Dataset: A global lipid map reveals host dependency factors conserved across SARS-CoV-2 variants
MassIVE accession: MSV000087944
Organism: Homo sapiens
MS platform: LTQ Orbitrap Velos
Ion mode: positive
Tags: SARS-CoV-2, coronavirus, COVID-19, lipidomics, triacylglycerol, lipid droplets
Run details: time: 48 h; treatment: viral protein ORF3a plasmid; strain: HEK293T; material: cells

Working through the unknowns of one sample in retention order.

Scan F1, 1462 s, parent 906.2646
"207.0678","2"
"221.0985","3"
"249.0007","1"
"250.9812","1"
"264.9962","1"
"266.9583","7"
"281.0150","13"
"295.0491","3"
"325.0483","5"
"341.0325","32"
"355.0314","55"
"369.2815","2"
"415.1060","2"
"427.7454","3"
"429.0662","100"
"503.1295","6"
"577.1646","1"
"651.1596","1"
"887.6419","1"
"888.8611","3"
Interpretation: Likely siloxane background ion. This scan alone may not settle the call.

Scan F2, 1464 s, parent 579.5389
"95.0861","31" C7H11+
"97.1017","15" C7H13+
"99.0811","1"
"99.1174","1"
"109.1018","22" C8H13+
"111.1175","6" C8H15+
"113.1331","1"
"123.1175","14" C9H15+
"125.1332","2" C9H17+
"137.1333","7" C10H17+
"139.1489","1"
"151.1491","3" C11H19+
"165.1647","2" C12H21+
"179.1807","1"
"193.1958","1"
"221.2276","2" C16H29+
"239.2384","13" C16H31O+
"249.2591","2" C18H33+
"267.2698","8" C18H35O+
"579.5366","100" C37H71O4+ precursor
Interpretation: Ion formula probably C37H71O4+.

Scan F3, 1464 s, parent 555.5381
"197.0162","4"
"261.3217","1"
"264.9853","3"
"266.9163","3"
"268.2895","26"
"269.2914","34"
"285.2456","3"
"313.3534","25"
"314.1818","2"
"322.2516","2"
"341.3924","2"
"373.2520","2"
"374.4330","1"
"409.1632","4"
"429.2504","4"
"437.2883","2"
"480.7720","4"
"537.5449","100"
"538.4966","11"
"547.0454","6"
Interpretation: Ion formula probably C35H71O4+. Another ion of the same compound would help confirm this. Some main peaks are unassigned, so the spectrum may be mixed.

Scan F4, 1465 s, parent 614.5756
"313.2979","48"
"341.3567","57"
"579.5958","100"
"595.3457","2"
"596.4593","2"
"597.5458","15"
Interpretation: Ion formula probably C37H76NO5+. This scan alone may not settle the call. Some main peaks are unassigned, so the spectrum may be mixed.

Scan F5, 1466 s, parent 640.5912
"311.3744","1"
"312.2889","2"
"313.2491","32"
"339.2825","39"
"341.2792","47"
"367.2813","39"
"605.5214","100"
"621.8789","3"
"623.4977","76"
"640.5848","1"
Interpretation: Ion formula probably C39H78NO5+. Some main peaks are unassigned, so the spectrum may be mixed.

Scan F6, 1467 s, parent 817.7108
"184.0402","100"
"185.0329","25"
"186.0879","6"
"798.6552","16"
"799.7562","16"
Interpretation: Ion formula probably C47H96N2O6P+. What was isolated is the M+2 isotope of that ion.

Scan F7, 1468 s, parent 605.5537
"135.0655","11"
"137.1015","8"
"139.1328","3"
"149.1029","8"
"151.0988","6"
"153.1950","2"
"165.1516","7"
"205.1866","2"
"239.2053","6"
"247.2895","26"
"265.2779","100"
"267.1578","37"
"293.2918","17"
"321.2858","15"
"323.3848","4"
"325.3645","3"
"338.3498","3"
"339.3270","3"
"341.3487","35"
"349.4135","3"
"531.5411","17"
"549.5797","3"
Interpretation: Ion formula probably C39H73O4+. This scan alone may not settle the call. Some main peaks are unassigned, so the spectrum may be mixed.

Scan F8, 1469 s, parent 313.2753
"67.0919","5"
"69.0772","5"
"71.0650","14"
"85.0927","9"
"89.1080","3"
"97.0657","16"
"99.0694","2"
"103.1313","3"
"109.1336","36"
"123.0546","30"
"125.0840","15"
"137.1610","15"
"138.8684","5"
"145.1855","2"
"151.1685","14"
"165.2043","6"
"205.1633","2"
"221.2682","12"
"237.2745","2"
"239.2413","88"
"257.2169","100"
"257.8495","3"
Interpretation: Composition C19H37O3+; not identified further. This scan alone may not settle the call. Some main peaks are unassigned, so the spectrum may be mixed.

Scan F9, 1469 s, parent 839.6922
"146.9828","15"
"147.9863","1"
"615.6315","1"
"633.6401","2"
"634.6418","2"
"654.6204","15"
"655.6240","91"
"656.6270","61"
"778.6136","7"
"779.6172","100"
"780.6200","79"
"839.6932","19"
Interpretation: Ion formula probably C47H95N2NaO6P+. What was isolated is the M+2 isotope of that ion.

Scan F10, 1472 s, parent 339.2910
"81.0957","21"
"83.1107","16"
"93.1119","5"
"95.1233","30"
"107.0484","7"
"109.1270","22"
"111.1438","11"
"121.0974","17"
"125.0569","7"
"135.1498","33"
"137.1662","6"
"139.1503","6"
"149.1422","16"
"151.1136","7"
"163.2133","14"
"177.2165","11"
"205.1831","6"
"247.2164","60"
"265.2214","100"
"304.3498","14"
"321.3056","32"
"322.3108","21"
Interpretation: Composition C21H39O3+; not identified further. This scan alone may not settle the call. Some main peaks are unassigned, so the spectrum may be mixed.

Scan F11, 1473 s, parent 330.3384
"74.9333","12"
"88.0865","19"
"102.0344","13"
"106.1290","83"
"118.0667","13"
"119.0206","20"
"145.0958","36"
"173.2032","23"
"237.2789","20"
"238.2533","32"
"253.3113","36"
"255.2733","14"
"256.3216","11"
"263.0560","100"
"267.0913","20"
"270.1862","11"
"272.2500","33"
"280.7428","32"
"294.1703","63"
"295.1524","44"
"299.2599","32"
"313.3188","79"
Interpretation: Ion formula probably C20H44NO2+. Some main peaks are unassigned, so the spectrum may be mixed.

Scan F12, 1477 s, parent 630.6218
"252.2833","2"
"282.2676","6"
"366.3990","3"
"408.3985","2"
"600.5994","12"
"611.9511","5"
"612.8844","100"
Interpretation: Likely inorganic or metal-containing ion.

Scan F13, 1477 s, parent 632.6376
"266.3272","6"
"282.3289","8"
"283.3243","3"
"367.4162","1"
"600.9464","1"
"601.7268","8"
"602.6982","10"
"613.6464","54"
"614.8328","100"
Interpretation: Likely inorganic or metal-containing ion.

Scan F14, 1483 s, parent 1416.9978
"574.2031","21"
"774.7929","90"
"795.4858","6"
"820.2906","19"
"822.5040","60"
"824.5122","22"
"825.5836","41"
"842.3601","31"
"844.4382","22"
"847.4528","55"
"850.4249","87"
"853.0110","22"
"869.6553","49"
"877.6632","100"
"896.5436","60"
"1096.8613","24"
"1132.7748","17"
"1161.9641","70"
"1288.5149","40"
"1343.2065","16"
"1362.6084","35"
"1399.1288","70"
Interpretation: Ion formula probably C77H144NO17P2+. This scan alone may not settle the call. Some main peaks are unassigned, so the spectrum may be mixed.

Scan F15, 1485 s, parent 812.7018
"184.1008","2"
"207.9360","6"
"421.4174","1"
"605.6060","4"
"614.8358","1"
"627.6512","3"
"629.5211","2"
"632.7325","21"
"650.7267","3"
"671.6220","18" C41H83O6+
"689.5049","1"
"714.6517","3"
"725.4662","5"
"726.4723","2"
"752.8590","5"
"753.5919","33"
"754.5807","4"
"767.8737","1"
"769.5580","26"
"770.6523","4"
"794.6694","100" C48H90O8+•
"795.6429","2"
Interpretation: A weak lead: HexCer 42:0;O3, C48H95NO9, [M+H-H2O]+.

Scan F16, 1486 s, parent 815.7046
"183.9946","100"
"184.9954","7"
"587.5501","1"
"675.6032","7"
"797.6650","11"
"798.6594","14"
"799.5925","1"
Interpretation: Ion formula probably C47H96N2O6P+. This scan alone may not settle the call.

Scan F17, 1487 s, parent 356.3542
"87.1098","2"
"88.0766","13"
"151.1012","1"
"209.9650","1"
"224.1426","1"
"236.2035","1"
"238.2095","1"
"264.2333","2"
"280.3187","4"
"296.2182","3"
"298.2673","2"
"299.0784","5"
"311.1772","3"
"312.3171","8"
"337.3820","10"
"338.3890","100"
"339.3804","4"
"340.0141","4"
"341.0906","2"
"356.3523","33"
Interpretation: Ion formula probably C22H46NO2+. Some main peaks are unassigned, so the spectrum may be mixed.

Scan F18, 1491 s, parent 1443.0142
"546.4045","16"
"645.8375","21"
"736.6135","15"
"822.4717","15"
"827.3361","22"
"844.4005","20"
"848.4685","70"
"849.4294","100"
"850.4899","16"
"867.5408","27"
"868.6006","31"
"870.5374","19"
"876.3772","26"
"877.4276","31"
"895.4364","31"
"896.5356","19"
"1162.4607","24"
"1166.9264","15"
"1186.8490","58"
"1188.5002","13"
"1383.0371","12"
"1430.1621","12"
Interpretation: Ion formula probably C79H146NO17P2+. Some main peaks are unassigned, so the spectrum may be mixed.

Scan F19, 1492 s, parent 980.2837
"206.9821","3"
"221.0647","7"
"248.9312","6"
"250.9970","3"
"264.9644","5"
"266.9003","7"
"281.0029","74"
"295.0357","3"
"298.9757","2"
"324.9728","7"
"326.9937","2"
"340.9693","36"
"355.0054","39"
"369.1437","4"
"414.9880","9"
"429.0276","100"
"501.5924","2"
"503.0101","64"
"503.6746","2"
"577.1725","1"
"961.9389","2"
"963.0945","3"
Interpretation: Likely siloxane background ion. This scan alone may not settle the call.

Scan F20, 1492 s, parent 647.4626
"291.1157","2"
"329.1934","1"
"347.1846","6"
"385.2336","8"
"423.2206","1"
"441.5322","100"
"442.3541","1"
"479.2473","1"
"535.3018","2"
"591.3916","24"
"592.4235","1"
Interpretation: Ion formula probably C42H64O3P+. Some main peaks are unassigned, so the spectrum may be mixed.

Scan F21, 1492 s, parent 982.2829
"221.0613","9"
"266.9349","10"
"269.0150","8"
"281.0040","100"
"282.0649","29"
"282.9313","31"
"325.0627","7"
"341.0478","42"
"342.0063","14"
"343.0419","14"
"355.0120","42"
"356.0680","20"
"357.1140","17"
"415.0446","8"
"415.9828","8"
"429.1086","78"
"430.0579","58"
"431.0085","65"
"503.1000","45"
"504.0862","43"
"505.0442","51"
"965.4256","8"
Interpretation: Likely siloxane background ion. This scan alone may not settle the call.

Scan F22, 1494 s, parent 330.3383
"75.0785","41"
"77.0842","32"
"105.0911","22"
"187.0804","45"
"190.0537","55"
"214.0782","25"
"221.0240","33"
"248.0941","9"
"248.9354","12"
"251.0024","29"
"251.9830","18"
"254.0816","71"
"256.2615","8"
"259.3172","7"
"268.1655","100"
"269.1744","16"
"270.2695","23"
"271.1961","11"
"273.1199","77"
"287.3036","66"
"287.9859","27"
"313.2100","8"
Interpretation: Composition C20H44NO2+; not identified further. Some main peaks are unassigned, so the spectrum may be mixed.
